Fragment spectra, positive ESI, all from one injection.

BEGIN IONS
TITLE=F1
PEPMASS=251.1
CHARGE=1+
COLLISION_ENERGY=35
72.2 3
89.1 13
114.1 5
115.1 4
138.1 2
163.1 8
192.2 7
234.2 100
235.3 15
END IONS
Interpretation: Best ion formula, uncertain: C13H19N2O3+. The call may need more than this one scan. The spectrum may be mixed. RT 14.5 min.

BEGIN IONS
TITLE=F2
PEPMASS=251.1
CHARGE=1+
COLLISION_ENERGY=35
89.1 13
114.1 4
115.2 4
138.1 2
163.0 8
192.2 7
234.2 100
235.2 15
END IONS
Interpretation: Best ion formula, uncertain: C13H19N2O3+. The call may need more than this one scan. The spectrum may be mixed. RT 14.6 min.

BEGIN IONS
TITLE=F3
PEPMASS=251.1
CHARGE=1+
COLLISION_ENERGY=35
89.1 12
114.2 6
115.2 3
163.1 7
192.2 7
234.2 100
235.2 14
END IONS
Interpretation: Best ion formula, uncertain: C13H19N2O3+. The call may need more than this one scan. The spectrum may be mixed. RT 14.6 min.

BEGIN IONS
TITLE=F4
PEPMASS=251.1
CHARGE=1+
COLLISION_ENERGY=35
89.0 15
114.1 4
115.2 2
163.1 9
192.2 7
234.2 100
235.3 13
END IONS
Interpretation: Best ion formula, uncertain: C13H19N2O3+. The call may need more than this one scan. The spectrum may be mixed. RT 14.6 min.

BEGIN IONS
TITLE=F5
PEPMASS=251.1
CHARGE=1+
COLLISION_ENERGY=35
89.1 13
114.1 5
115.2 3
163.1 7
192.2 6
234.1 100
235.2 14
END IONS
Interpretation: Best ion formula, uncertain: C13H19N2O3+. The call may need more than this one scan. The spectrum may be mixed. RT 14.7 min.

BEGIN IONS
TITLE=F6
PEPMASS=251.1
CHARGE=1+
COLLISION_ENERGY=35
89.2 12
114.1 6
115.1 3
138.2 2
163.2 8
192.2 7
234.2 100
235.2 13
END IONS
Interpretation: Best ion formula, uncertain: C13H19N2O3+. The call may need more than this one scan. The spectrum may be mixed. RT 14.8 min.

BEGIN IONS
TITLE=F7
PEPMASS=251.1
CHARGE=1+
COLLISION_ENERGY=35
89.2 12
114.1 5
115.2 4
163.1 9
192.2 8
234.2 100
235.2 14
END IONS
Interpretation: Best ion formula, uncertain: C13H19N2O3+. The call may need more than this one scan. The spectrum may be mixed. RT 14.9 min.

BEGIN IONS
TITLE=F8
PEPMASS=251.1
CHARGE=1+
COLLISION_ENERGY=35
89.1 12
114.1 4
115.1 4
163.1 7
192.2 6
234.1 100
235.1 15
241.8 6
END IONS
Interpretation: Best ion formula, uncertain: C13H19N2O3+. The call may need more than this one scan. RT 14.9 min.

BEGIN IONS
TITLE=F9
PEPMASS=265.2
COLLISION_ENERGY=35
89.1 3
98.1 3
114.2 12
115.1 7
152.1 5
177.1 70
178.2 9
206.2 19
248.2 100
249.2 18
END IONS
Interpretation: Best ion formula, uncertain: C14H21N2O3+. The call may need more than this one scan. RT 16.5 min.

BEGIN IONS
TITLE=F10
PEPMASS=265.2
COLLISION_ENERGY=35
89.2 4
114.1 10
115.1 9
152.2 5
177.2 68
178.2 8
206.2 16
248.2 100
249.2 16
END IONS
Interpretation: Best ion formula, uncertain: C14H21N2O3+. The call may need more than this one scan. RT 16.6 min.

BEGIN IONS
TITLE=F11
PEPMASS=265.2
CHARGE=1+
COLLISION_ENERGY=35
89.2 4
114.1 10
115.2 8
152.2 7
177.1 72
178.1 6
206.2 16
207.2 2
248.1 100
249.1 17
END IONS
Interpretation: Best ion formula, uncertain: C14H21N2O3+. The call may need more than this one scan. RT 16.6 min.

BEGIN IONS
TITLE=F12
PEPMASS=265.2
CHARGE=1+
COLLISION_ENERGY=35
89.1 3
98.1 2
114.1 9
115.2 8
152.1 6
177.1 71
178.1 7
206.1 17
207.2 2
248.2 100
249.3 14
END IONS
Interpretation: Best ion formula, uncertain: C14H21N2O3+. The call may need more than this one scan. RT 16.7 min.

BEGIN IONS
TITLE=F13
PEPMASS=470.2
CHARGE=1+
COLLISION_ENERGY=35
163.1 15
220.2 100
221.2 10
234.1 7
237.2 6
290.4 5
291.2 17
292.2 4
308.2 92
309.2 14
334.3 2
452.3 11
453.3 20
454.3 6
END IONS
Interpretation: [M+H]+ of C25H31N3O6; a weak lead is Di-caffeoyl-spermidine, O=C(C=Cc1ccc(O)c(O)c1)NCCCCNCCCNC(=O)C=Cc1ccc(O)c(O)c1 or something close to it. The call may need more than this one scan. RT 18.3 min.
Ranked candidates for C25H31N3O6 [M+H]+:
  Di-caffeoyl-spermidine, O=C(C=Cc1ccc(O)c(O)c1)NCCCCNCCCNC(=O)C=Cc1ccc(O)c(O)c1: 0.28
  NCCCCN(CCCNC(=O)C=Cc1ccc(O)c(O)c1)C(=O)C=Cc1ccc(O)c(O)c1: 0.10
  NCCCN(CCCCNC(=O)C=Cc1ccc(O)c(O)c1)C(=O)C=Cc1ccc(O)c(O)c1: 0.03
  none of these: 0.59

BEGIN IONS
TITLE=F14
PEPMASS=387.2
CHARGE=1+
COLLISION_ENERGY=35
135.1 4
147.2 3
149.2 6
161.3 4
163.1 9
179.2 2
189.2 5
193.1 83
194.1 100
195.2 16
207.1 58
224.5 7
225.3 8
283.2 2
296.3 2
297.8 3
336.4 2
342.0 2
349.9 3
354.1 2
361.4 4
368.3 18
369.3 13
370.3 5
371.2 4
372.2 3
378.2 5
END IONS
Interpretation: Best ion formula, uncertain: C19H31O8+. The call may need more than this one scan. RT 18.6 min.

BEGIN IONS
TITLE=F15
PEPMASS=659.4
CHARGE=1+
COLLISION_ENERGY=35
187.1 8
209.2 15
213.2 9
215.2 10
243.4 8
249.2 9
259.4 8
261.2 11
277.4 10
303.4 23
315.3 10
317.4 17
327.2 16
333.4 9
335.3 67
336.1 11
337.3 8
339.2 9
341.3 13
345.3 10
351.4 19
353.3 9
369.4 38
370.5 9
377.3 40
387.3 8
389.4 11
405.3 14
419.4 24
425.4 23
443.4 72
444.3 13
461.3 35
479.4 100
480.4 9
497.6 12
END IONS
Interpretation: Best ion formula, uncertain: C33H55O13+. The call may need more than this one scan. RT 33.8 min.

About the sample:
Organism listed for the study: Solanum melongena
Instrument: LTQ-FT (Thermo Fisher Scientific)
This injection: tissue: flesh of fruit; cultivar: Senryounigou; organism: Solanum melongena
Title: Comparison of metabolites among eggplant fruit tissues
